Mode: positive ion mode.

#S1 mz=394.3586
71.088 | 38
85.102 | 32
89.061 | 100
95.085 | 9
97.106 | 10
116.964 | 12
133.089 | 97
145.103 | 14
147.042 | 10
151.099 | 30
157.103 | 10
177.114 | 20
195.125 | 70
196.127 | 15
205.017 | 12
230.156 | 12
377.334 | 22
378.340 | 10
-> Losses from the precursor: NH3 to 377.334. Low-mass fragments fit 89.061 C4H9O2+, 85.102 C6H13+. Possible markers: 89.061 (polyethylene glycol unit). No formula scored well. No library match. Retention 7.4 min.

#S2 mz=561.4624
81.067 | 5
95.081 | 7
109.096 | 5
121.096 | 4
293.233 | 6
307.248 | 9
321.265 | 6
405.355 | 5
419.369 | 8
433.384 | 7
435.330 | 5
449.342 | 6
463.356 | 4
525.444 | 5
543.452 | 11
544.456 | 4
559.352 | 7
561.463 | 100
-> Losses from the precursor: H2O to 543.452, 2 H2O to 525.444. Low-mass fragments fit 121.096 C4H13N2O2+. No formula scored well. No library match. Retention 6.8 min.

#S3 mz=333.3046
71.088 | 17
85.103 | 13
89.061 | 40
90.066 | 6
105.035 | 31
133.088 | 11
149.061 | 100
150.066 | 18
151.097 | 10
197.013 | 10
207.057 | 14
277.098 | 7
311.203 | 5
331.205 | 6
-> Best ion formula, uncertain: C19H41O4+. This scan alone may not settle the call. Retention 7.3 min.

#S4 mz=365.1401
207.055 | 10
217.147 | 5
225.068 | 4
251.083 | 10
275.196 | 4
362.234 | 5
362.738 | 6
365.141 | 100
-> Best ion formula, uncertain: C20H22NaO5+. This scan alone may not settle the call. Retention 7.7 min.

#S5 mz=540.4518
85.101 | 17 [C6H13+]
89.060 | 50
117.093 | 67 [C6H13O2+]
133.087 | 100
141.161 | 10
175.134 | 23 [C9H19O3+]
177.113 | 56
197.230 | 15
233.179 | 10
313.203 | 16
327.204 | 16 [C14H31O8+]
331.210 | 17
389.256 | 19
390.259 | 11
447.302 | 19
505.344 | 18
523.429 | 24
524.441 | 12
-> Tentatively CCCCCCCCCCCCCCOCCOCCOCCOCCOCCOCCOCCO or a related isomer (C28H58O8, [M+NH4]+). This scan alone may not settle the call. Retention 7.9 min.
Chance of each structure for C28H58O8 [M+NH4]+: CCCCCCCCCCCCCCOCCOCCOCCOCCOCCOCCOCCO: 55% | other: 45%

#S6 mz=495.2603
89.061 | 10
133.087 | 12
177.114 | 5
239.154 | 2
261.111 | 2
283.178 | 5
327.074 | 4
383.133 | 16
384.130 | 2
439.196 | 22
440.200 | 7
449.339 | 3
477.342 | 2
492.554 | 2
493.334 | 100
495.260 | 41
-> Losses from the precursor: C4H8 to 439.196. Low-mass fragments fit 89.061 C4H9O2+. No formula scored well. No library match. Retention 8.0 min.

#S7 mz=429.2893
105.033 | 4
107.086 | 5 [C8H11+]
125.060 | 5 [C7H9O2+]
125.097 | 24 [C8H13O+]
135.085 | 5
151.076 | 47 [C9H11O2+]
152.079 | 5
161.061 | 6 [C10H9O2+]
169.090 | 6
179.072 | 47 [C10H11O3+]
180.075 | 8
197.082 | 39 [C10H13O4+]
198.087 | 4
207.067 | 9 [C11H11O4+]
225.078 | 73 [C11H13O5+]
226.081 | 7
243.092 | 4
427.343 | 100
-> Best ion formula, uncertain: C23H41O7+. This scan alone may not settle the call. Retention 7.9 min.

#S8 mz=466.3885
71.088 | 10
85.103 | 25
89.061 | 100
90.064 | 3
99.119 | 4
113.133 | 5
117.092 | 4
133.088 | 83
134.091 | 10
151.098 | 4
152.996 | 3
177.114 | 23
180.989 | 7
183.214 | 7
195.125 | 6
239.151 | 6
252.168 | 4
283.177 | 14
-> Low-mass fragments fit 113.133 C8H17+, 89.061 C4H9O2+, 85.103 C6H13+. Possible markers: 89.061 (polyethylene glycol unit). No formula scored well. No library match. Retention 7.6 min.

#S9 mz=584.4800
85.102 | 6 [C6H13+]
89.061 | 56 [C4H9O2+]
133.086 | 100 [C6H13O3+]
141.166 | 7 [C10H21+]
177.115 | 41
178.118 | 10
197.230 | 14
221.139 | 7 [C10H21O5+]
239.153 | 7
270.318 | 14 [C18H40N+]
271.318 | 7
285.277 | 8 [C18H37O2+]
371.230 | 33 [C16H35O9+]
483.374 | 6
567.450 | 19 [C30H63O9+ (loss of NH3)]
568.461 | 10
581.372 | 8
584.483 | 17
-> Best ion formula, uncertain: C30H66NO9+. This scan alone may not settle the call. Retention 7.9 min.

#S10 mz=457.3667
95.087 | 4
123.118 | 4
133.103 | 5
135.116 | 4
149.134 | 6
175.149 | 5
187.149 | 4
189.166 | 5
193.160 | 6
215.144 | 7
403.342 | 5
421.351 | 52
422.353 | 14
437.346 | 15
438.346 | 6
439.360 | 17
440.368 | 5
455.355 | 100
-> Ranked ion formulas (unconfirmed): C30H49O3+ (96% of fragment height). If C30H49O3+: main product ions: 439.360 C30H47O2+, 421.351 C30H45O+, 215.144 C15H19O+, 193.160 C13H21O+, 189.166 C14H21+, 187.149 C14H19+, 175.149 C13H19+, 149.134 C11H17+, 133.103 C10H13+, 95.087 C7H11+. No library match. Retention 8.1 min.

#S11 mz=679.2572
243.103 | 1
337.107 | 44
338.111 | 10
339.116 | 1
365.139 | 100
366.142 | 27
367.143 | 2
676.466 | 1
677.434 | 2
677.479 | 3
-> Ranked ion formulas (unconfirmed): C33H43O15+ (87% of fragment height); C31H44NaO15+ (87% of fragment height). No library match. Retention 8.2 min.

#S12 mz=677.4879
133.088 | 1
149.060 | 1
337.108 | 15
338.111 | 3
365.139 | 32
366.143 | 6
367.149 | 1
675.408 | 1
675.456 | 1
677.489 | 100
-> Best ion formula, uncertain: C34H70NaO11+. This ion alone may not settle the call. Retention 7.8 min.

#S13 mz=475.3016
113.024 | 8
147.119 | 4
175.017 | 3
185.009 | 3
203.020 | 2
251.049 | 89
252.052 | 13
269.061 | 3
307.111 | 100 [C16H20O4P+]
308.116 | 22
309.117 | 4
363.175 | 95 [C20H28O4P+]
364.178 | 20
365.180 | 3
419.238 | 7 [C24H36O4P+ (loss of C4H8)]
472.350 | 3
473.341 | 2
475.303 | 3 [precursor]
-> Likely formula C28H43O4P ([M+H]+, ion C28H44O4P+). Class: Organic phosphoric acids and derivatives. Retention 8.1 min.
Chance of each structure for C28H43O4P [M+H]+: bis(2,4-ditert-butylphenyl) hydrogen phosphate, CC(C)(C)c1ccc(OP(=O)(O)Oc2ccc(C(C)(C)C)cc2C(C)(C)C)c(C(C)(C)C)c1: 30% | bis(2,6-ditert-butylphenyl) hydrogen phosphate, CC(C)(C)c1cccc(C(C)(C)C)c1OP(=O)(O)Oc1c(C(C)(C)C)cccc1C(C)(C)C: 7% | CC(C)(C)CC(C)(C)c1ccc(OP(=O)(O)Oc2ccc(C(C)(C)CC(C)(C)C)cc2)cc1: 4% | bis(3,5-ditert-butylphenyl) hydrogen phosphate, CC(C)(C)c1cc(OP(=O)(O)Oc2cc(C(C)(C)C)cc(C(C)(C)C)c2)cc(C(C)(C)C)c1: 3% | other: 56%

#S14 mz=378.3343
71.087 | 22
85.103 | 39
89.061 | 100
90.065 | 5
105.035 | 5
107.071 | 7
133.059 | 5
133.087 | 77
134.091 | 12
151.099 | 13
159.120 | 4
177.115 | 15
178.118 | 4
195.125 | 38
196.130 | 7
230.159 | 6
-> Low-mass fragments fit 89.061 C4H9O2+, 85.103 C6H13+, 71.087 C5H11+. Possible markers: 89.061 (polyethylene glycol unit). No formula scored well. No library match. Retention 7.6 min.

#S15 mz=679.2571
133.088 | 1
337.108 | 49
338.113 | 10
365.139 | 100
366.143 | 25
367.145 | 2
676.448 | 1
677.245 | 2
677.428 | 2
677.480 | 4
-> Ranked ion formulas (unconfirmed): C33H43O15+ (83% of fragment height). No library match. Retention 8.1 min.

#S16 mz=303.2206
71.015 | 24
89.025 | 100 [C3H5O3+]
90.028 | 2
91.030 | 2
99.009 | 7 [C4H3O3+]
117.021 | 2
145.089 | 23
155.074 | 2
181.042 | 1
249.032 | 1
-> Tentatively dibutyl 2-butoxybutanedioate, CCCCOC(=O)CC(OCCCC)C(=O)OCCCC (C16H30O5, [M+H]+). This scan alone may not settle the call. Retention 7.5 min.
Chance of each structure for C16H30O5 [M+H]+: dibutyl 2-butoxybutanedioate, CCCCOC(=O)CC(OCCCC)C(=O)OCCCC: 51% | bis(2-methylpropyl) 2-(2-methylpropoxy)butanedioate, CC(C)COC(=O)CC(OCC(C)C)C(=O)OCC(C)C: 8% | other: 41%

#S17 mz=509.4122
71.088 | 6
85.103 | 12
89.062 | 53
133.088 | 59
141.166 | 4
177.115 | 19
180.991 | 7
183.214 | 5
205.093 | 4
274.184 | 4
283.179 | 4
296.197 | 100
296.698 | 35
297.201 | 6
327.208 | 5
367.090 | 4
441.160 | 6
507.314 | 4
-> Low-mass fragments fit 89.062 C4H9O2+, 85.103 C6H13+. Possible markers: 89.062 (polyethylene glycol unit). No formula scored well. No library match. Retention 7.5 min.

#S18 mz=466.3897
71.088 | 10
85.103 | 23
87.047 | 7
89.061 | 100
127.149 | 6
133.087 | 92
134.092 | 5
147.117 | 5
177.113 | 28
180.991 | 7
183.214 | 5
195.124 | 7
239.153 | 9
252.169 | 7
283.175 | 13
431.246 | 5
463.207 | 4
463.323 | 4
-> Low-mass fragments fit 127.149 C9H19+, 89.061 C4H9O2+. Possible markers: 89.061 (polyethylene glycol unit). No formula scored well. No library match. Retention 7.7 min.

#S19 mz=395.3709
81.071 | 27 [C6H9+]
89.061 | 23
95.087 | 30 [C7H11+]
98.985 | 31
105.070 | 21 [C8H9+]
107.087 | 20 [C8H11+]
109.103 | 21 [C8H13+]
119.086 | 21 [C9H11+]
131.087 | 30 [C10H11+]
133.103 | 52 [C10H13+]
145.103 | 100 [C11H13+]
147.118 | 52 [C11H15+]
157.103 | 24 [C12H13+]
159.118 | 86 [C12H15+]
161.133 | 22 [C12H17+]
173.133 | 32 [C13H17+]
213.164 | 26 [C16H21+]
395.372 | 79 [precursor]
-> Likely formula C29H50O2 ([M+H-2H2O]+, ion C29H47+). Class: Steroids and steroid derivatives. Retention 7.8 min.

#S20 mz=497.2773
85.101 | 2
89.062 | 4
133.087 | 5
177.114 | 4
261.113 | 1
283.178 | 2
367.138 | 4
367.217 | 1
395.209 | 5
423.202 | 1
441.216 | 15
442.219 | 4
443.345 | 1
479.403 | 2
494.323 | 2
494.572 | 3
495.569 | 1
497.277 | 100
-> Best ion formula, uncertain: C24H42NaO9+. This scan alone may not settle the call. Retention 7.7 min.

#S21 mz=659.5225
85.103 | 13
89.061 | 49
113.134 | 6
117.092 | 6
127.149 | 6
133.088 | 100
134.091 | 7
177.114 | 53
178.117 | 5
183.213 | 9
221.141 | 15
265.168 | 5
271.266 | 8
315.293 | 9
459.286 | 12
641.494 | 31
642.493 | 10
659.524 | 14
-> Low-mass fragments fit 127.149 C9H19+, 113.134 C8H17+, 89.061 C4H9O2+, 85.103 C6H13+. Possible markers: 89.061 (polyethylene glycol unit). No formula scored well. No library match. Retention 7.3 min.

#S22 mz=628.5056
85.102 | 17 [C6H13+]
89.061 | 46 [C4H9O2+]
117.092 | 10 [C6H13O2+]
133.087 | 100 [C6H13O3+]
177.114 | 51 [C8H17O4+]
197.229 | 21 [C14H29+]
221.139 | 16 [C10H21O5+]
285.281 | 13 [C18H37O2+]
325.205 | 70
326.203 | 16
329.308 | 12
337.110 | 13
415.258 | 23 [C18H39O10+]
445.372 | 9
611.479 | 25 [C32H67O10+ (loss of NH3)]
612.488 | 10
625.425 | 13
628.507 | 35 [precursor]
-> Likely formula C32H66O10 ([M+NH4]+, ion C32H70NO10+). This scan alone may not settle the call. Retention 8.1 min.
Chance of each structure for C32H66O10 [M+NH4]+: CCCCCCCCCCCCCCOCCOCCOCCOCCOCCOCCOCCOCCOCCO: 30% | CCCCCCCCOCCOCCOCCOCCOCCOCCOCCOCCOCCOCCCCCC: 4% | CCCCCCCOCCOCCOCCOCCOCCOCCOCCOCCOCCOCCCCCCC: 3% | other: 63%

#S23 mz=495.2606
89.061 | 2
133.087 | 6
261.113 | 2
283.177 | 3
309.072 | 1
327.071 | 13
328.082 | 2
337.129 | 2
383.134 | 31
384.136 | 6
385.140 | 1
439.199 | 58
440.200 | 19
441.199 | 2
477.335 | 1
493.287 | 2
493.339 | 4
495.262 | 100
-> Losses from the precursor: C4H8 to 439.199. Ranked ion formulas (unconfirmed): C26H39O9+ (69% of fragment height). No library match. Retention 8.0 min.

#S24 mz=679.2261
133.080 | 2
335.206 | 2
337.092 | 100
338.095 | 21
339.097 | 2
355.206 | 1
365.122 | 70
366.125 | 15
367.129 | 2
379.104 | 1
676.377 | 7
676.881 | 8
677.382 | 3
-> Ranked ion formulas (unconfirmed): C32H39O16+ (79% of fragment height). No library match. Retention 6.7 min.

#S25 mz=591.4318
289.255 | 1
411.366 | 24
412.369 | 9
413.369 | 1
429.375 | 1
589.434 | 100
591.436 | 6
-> Best ion formula, uncertain: C35H59O7+. Some main peaks are unassigned, so the spectrum may be mixed. Retention 8.1 min.

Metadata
Source: Homo sapiens
MS platform: maXis
Preparation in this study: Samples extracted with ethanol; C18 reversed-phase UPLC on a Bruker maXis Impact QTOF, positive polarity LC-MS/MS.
Sample metadata: material: feces; clinical group: healthy late preterm infant; method: C18 RP-UPLC maXis Impact positive mode
MassIVE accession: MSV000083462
